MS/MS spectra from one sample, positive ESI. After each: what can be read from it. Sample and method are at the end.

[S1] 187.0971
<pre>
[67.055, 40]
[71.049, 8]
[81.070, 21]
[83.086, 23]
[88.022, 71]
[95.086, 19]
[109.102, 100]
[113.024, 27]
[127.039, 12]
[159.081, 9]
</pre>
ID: Ion C9H15O4+, likely [M+H]+ of C9H14O4; structure open. Confidence 0.87. Observed at 812 s.
Peak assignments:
- 127.039 C6H7O3+
- 113.024 C5H5O3+
- 109.102 C8H13+
- 95.086 C7H11+
- 83.086 C6H11+
- 81.070 C6H9+
- 71.049 C4H7O+
- 67.055 C5H7+

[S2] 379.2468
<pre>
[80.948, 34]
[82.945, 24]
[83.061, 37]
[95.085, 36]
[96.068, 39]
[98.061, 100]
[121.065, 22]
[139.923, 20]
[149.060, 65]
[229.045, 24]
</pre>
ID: Small ions: 121.065 C8H9O+, 98.061 C5H8NO+, 95.085 C7H11+, 83.061 C4H7N2+. No formula scored well. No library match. Observed at 813 s.

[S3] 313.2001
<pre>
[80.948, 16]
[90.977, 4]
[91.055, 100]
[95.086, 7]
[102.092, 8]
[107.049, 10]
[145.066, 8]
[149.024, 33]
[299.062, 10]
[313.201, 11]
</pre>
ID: Small ions: 107.049 C7H7O+, 102.092 C5H12NO+, 95.086 C7H11+, 91.055 C7H7+. Commonly read as 91.055 (benzyl or tropylium), though other structures fit. No formula scored well. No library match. Observed at 822 s.

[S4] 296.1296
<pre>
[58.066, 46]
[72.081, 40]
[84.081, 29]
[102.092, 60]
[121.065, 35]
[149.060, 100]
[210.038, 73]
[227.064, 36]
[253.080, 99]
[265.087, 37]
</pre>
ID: Precursor loses CH5N to 265.087. Small ions: 121.065 C8H9O+, 102.092 C5H12NO+, 84.081 C5H10N+, 72.081 C4H10N+, 58.066 C3H8N+. Commonly read as 84.081 (lysine or pipecolate immonium), though other structures fit. No formula scored well. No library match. Observed at 825 s.

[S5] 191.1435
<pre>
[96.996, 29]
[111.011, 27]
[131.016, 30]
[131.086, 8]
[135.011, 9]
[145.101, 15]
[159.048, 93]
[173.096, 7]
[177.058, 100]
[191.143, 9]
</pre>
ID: Tentative composition C13H19O+. Some main peaks are unassigned, so the spectrum may be mixed. Observed at 832 s.

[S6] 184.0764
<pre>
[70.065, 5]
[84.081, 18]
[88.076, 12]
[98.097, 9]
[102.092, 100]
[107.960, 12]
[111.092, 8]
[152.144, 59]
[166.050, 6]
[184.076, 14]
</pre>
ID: Tentative composition C12H10NO+. The call may need more than this one scan. Some main peaks are unassigned, so the spectrum may be mixed. Observed at 833 s.

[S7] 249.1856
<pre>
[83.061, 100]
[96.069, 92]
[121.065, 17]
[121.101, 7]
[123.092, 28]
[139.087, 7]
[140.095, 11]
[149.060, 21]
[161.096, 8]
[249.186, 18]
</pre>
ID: The ion is C16H25O2+. A better scan would help confirm this. Observed at 840 s.

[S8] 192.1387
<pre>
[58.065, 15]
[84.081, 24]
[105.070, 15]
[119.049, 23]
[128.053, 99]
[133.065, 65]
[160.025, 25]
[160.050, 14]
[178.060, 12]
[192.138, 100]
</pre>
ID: The ion is C12H18NO+. Observed at 844 s.

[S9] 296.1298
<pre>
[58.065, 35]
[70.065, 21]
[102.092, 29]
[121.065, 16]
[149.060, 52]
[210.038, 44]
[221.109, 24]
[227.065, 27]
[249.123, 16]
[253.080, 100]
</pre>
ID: Small ions: 121.065 C8H9O+, 70.065 C4H8N+, 58.065 C3H8N+. Commonly read as 70.065 (proline immonium), though other structures fit. No formula scored well. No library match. Observed at 846 s.

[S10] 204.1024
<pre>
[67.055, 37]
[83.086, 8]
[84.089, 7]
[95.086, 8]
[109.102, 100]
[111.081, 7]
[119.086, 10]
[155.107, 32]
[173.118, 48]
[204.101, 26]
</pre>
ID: Tentative composition C12H14NO2+. Observed at 847 s.

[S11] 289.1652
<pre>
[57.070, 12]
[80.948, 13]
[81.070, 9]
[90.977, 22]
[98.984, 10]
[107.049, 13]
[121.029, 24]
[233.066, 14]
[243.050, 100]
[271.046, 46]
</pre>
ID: Small ions: 81.070 C6H9+, 57.070 C4H9+. No formula scored well. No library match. Observed at 858 s.

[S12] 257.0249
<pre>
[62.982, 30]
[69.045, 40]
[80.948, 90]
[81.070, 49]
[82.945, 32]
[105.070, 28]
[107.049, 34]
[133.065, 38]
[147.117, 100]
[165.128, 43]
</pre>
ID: Small ions: 105.070 C8H9+, 69.045 C3H5N2+. No formula scored well. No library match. Observed at 859 s.

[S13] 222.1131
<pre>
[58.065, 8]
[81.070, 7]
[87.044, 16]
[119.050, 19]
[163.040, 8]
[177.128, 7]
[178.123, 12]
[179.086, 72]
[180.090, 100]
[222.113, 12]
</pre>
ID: Tentative composition C12H16NO3+. Observed at 861 s.

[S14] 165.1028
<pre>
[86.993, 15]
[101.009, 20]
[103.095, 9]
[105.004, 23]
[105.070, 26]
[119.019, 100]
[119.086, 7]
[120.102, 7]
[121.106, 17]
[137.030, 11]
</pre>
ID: Tentative composition C9H13N2O+. The call may need more than this one scan. Observed at 861 s.

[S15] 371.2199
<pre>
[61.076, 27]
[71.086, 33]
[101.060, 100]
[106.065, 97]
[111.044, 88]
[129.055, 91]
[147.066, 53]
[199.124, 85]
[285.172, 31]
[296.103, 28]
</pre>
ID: Ion C19H27N6O2+, likely [M+H]+ of C19H26N6O2; structure open. A better scan would help confirm this. Confidence 0.86. Observed at 864 s.
Chance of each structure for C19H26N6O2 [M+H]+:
- CN(C)NC(=O)Nc1ccc(Cc2ccc(NC(=O)NN(C)C)cc2)cc1 43%
- CN(C)NC(=O)Nc1ccccc1Cc1ccccc1NC(=O)NN(C)C 4%
- none of these 53%
Peak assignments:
- 285.172 C16H21N4O+
- 199.124 C13H15N2+
- 111.044 C6H7O2+
- 106.065 C7H8N+
- 101.060 C5H9O2+
- 71.086 C5H11+
- 61.076 C2H9N2+

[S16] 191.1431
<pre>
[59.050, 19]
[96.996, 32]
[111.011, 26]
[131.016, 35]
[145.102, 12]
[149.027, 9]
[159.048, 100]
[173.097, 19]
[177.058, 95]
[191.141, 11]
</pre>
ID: Tentative composition C13H19O+. Some main peaks are unassigned, so the spectrum may be mixed. Observed at 868 s.

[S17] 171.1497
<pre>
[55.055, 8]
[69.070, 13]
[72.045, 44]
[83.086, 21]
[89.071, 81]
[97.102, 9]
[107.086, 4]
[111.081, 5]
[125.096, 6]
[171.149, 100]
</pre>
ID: Tentatively 3-Cyclohexyl-1,1-dimethylurea, CN(C)C(=O)NC1CCCCC1 (C9H18N2O, [M+H]+). Confidence 0.59. Observed at 869 s.
Chance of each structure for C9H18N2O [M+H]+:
- 3-Cyclohexyl-1,1-dimethylurea, CN(C)C(=O)NC1CCCCC1 59%
- none of these 41%
Peak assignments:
- 171.149 precursor
- 125.096 C8H13O+
- 111.081 C7H11O+
- 107.086 C8H11+
- 97.102 C7H13+
- 89.071 C3H9N2O+
- 83.086 C6H11+
- 72.045 C3H6NO+
- 69.070 C5H9+
- 55.055 C4H7+

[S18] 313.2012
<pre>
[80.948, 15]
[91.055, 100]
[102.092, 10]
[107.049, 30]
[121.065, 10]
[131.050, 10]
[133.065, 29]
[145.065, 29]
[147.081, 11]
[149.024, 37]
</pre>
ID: Small ions: 121.065 C8H9O+, 107.049 C7H7O+, 102.092 C5H12NO+, 91.055 C7H7+. Commonly read as 91.055 (benzyl or tropylium), though other structures fit. No formula scored well. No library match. Observed at 873 s.

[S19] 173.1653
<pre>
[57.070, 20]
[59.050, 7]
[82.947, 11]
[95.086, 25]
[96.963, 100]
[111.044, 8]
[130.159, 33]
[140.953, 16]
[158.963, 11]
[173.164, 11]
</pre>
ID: Ion C9H21N2O+, likely [M+H]+ of C9H20N2O; structure open. Observed at 876 s.

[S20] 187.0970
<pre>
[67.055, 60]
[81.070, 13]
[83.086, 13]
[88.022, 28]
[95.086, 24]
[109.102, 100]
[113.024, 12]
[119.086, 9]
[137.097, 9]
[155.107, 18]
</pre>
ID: Ion C9H15O4+, likely [M+H]+ of C9H14O4; structure open. Confidence 0.88. Observed at 880 s.
Peak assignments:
- 113.024 C5H5O3+
- 109.102 C8H13+
- 95.086 C7H11+
- 83.086 C6H11+
- 81.070 C6H9+
- 67.055 C5H7+

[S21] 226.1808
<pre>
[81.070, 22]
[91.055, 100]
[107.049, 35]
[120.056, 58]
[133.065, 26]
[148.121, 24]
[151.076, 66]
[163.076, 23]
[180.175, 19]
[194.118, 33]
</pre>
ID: Ion C13H24NO2+, likely [M+H]+ of C13H23NO2; structure open. Observed at 883 s.

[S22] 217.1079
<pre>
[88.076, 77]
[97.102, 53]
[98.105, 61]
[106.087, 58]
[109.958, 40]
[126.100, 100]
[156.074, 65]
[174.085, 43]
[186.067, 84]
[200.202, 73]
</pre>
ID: Precursor loses CH5N to 186.067. Small ions: 106.087 C4H12NO2+, 97.102 C7H13+, 88.076 C4H10NO+. No formula scored well. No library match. Observed at 885 s.

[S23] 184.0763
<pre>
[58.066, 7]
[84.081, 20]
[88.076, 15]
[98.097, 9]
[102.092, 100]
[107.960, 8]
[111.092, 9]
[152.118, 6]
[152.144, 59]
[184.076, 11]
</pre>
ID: Small ions: 111.092 C6H11N2+, 88.076 C4H10NO+, 58.066 C3H8N+. No formula scored well. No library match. Observed at 894 s.

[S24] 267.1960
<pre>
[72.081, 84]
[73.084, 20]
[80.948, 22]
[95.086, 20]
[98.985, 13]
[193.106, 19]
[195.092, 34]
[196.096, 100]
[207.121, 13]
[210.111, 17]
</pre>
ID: The ion is C16H27O3+. Another ion of the same compound would help confirm this. Some main peaks are unassigned, so the spectrum may be mixed. Observed at 895 s.

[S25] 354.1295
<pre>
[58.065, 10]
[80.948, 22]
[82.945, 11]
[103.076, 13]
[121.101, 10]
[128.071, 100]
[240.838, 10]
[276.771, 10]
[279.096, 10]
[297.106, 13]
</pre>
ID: Small ions: 128.071 C6H10NO2+, 103.076 C5H11O2+, 58.065 C3H8N+. No formula scored well. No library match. Observed at 899 s.

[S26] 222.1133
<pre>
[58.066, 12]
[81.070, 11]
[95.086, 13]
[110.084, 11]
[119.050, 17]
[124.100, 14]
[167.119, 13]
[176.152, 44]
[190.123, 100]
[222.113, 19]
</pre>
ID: Tentative composition C12H16NO3+. Observed at 900 s.

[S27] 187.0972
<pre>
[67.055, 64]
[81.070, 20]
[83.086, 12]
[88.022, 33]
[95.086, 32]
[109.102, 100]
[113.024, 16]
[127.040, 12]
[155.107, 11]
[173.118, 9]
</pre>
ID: Ion C9H15O4+, likely [M+H]+ of C9H14O4; structure open. Confidence 0.88. Observed at 901 s.
Peak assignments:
- 127.040 C6H7O3+
- 113.024 C5H5O3+
- 109.102 C8H13+
- 95.086 C7H11+
- 83.086 C6H11+
- 81.070 C6H9+
- 67.055 C5H7+

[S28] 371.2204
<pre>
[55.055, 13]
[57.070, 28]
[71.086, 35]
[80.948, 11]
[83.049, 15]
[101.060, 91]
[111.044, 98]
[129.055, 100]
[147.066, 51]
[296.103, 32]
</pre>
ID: Tentative formulas, best first: C16H36O7P+ (79% of fragment height); C21H32NaO4+ (79% of fragment height). The first would be C16H35O7P as [M+H]+. If C16H36O7P+: peaks explained: 147.066 C6H11O4+, 129.055 C6H9O3+, 111.044 C6H7O2+, 101.060 C5H9O2+, 83.049 C5H7O+, 71.086 C5H11+, 57.070 C4H9+, 55.055 C4H7+. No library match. Observed at 901 s.

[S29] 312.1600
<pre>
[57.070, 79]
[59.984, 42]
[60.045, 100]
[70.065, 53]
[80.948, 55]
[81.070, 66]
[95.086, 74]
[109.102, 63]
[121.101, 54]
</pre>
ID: Tentative composition C19H22NO3+. A better scan would help confirm this. Confidence 0.69. Observed at 902 s.
Peak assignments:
- 121.101 C9H13+
- 109.102 C8H13+
- 95.086 C7H11+
- 81.070 C6H9+
- 70.065 C4H8N+
- 60.045 C2H6NO+
- 57.070 C4H9+

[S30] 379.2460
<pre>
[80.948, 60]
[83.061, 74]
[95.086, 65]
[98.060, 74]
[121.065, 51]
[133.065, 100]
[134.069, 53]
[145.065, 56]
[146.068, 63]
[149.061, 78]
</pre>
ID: Small ions: 121.065 C8H9O+, 98.060 C5H8NO+, 95.086 C7H11+, 83.061 C4H7N2+. No formula scored well. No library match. Observed at 903 s.

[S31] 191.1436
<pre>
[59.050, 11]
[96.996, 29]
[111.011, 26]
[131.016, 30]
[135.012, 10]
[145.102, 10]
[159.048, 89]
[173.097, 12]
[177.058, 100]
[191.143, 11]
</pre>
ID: Tentative composition C13H19O+. Some main peaks are unassigned, so the spectrum may be mixed. Observed at 906 s.

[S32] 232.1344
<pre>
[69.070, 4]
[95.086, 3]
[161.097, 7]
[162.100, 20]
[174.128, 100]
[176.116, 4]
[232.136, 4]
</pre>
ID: Tentative formulas, best first: C14H18NO2+ (57% of fragment height). The first would be C14H17NO2 as [M+H]+. If C14H18NO2+: fragments: 174.128 C12H16N+, 161.097 C11H13O+. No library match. Observed at 907 s.

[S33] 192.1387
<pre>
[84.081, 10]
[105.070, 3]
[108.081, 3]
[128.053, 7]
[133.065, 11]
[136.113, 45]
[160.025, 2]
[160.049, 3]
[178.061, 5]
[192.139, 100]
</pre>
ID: Ion C12H18NO+, likely [M+H]+ of C12H17NO; structure open. A better scan would help confirm this. Confidence 0.82. Observed at 908 s.
Peak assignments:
- 192.139 precursor
- 136.113 C9H14N+
- 133.065 C9H9O+
- 108.081 C7H10N+
- 105.070 C8H9+
- 84.081 C5H10N+

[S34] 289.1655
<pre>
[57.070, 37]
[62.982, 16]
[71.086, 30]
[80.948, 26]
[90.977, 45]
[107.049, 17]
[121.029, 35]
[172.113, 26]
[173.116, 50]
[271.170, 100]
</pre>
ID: Small ions: 172.113 C12H14N+, 71.086 C5H11+, 57.070 C4H9+. No formula scored well. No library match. Observed at 912 s.

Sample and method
Instrument: Q Exactive
Study design: Swiss wastewater treatment plant effluent samples were measured by LC-HRMS/MS for retrospective non-target analysis in regulatory water monitoring. Samples come from many plants collected in two different weeks.
Preparation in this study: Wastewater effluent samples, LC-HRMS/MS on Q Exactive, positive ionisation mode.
Material: wastewater effluent
Method: positive mode LC-MS/MS Q Exactive
Title: Retrospective Non-target Analysis to Support Regulatory Water Monitoring of Swiss Wastewater
MassIVE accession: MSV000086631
